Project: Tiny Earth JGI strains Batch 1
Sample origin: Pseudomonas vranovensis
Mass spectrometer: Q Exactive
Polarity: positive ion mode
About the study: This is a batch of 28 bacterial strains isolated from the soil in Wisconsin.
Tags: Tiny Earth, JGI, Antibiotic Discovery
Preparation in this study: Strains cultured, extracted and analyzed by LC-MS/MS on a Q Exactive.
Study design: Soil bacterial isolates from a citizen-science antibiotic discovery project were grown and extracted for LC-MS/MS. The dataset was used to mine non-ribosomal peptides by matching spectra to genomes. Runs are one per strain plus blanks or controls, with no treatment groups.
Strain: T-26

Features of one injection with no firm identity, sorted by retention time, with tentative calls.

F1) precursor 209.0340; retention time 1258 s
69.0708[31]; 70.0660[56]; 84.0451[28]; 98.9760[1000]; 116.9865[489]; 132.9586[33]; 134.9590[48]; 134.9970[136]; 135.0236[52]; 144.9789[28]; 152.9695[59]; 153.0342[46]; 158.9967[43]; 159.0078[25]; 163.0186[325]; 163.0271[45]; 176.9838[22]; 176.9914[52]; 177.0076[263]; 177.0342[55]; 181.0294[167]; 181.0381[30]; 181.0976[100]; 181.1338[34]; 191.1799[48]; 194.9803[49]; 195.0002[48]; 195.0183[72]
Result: Probably not a sample metabolite as such: calcium adduct ion, CaC6H12NO3Na+. Estimated probability 0.73.

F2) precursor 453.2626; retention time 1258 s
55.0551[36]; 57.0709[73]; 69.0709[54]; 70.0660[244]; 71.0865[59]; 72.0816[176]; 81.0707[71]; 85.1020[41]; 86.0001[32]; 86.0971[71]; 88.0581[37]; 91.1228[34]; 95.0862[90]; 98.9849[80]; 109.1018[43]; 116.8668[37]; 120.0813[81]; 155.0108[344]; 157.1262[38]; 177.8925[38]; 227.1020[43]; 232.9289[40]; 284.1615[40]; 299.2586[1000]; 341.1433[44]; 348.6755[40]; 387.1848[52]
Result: Low-mass fragments fit 120.0813 C8H10N+, 95.0862 C7H11+, 86.0971 C5H12N+.

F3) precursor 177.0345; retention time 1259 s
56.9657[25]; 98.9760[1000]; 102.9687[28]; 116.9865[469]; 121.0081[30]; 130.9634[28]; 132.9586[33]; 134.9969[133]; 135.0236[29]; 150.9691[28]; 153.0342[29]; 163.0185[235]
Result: Probably not a sample metabolite as such: calcium adduct ion, CaC7H9N2O+. Estimated probability 0.73.

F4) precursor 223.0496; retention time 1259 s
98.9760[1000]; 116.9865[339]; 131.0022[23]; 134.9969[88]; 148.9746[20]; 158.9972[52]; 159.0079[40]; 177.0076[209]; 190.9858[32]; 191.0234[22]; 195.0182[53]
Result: Probably not a sample metabolite as such: calcium adduct ion, CaC6H15O6+. Estimated probability 0.97.

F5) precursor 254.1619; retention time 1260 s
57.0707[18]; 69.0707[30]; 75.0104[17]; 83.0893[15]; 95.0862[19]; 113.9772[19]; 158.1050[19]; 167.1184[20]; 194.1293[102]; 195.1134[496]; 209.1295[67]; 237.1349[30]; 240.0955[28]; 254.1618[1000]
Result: [M+H]+ of C11H19N5O2; a weak lead is Verpacamide A, NC(N)=NCCCC1NC(=O)C2CCCN2C1=O or something close to it. Class: Carboxylic acids and derivatives. Estimated probability 0.57.
Peaks:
254.1618 precursor
237.1349 C11H17N4O2+
195.1134 C10H15N2O2+
194.1293 C10H16N3O+
167.1184 C9H15N2O+
69.0707 C5H9+
Possible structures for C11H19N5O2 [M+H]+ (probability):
Verpacamide A, NC(N)=NCCCC1NC(=O)C2CCCN2C1=O: 0.57
other: 0.43

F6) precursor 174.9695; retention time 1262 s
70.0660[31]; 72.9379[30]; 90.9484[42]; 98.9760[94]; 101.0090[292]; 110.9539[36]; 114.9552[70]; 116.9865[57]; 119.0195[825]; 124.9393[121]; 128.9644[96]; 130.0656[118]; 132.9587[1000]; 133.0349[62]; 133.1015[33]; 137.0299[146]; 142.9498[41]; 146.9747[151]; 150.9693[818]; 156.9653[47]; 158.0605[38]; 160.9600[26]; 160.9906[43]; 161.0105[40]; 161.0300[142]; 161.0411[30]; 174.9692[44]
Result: Probably not a sample metabolite as such: iron adduct ion, FeC4H7O4+. Estimated probability 0.69.

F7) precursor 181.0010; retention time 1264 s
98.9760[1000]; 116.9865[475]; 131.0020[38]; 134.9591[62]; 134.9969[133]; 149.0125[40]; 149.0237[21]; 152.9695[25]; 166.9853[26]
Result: Reads as inorganic or metal-containing ion. Estimated probability 0.80.

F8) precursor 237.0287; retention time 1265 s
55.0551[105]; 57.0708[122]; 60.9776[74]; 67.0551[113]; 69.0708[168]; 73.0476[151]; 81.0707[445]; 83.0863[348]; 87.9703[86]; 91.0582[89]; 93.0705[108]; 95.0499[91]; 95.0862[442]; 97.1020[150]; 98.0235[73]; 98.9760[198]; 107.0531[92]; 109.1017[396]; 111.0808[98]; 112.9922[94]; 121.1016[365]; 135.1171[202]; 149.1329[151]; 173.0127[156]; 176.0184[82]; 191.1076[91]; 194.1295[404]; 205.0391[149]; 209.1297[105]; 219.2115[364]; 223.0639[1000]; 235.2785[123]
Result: Probably not a sample metabolite as such: calcium adduct ion, CaC7H12NO4Na+. A better scan would help confirm this. Estimated probability 0.86.
